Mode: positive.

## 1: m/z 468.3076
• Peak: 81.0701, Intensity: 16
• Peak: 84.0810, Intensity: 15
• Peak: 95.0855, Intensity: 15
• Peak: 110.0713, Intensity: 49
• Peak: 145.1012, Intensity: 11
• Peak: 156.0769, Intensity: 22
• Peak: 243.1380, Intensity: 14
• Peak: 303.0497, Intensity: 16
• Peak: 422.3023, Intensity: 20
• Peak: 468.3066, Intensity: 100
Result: Ion formula probably C24H42N3O6+. This scan alone may not settle the call. (p = 0.72). Observed at 208 s.
Peaks:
- m/z 81.0701 C6H9+
- m/z 84.0810 C5H10N+
- m/z 95.0855 C7H11+
- m/z 110.0713 C5H8N3+
- m/z 145.1012 C11H13+
- m/z 156.0769 C6H10N3O2+
- m/z 243.1380 C16H19O2+
- m/z 422.3023 C23H40N3O4+ loss of CH2O2
- m/z 468.3066 precursor

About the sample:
Source: Mus musculus
Instrument: Q Exactive
Study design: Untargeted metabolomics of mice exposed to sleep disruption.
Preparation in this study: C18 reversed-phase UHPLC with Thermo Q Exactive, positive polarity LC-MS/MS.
Treatment: sleep disruption (group not specified)
Method: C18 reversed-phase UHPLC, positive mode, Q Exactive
Strain: C57BL/6N
Study: ONR MouseStudy
Tags: Sleep disruption
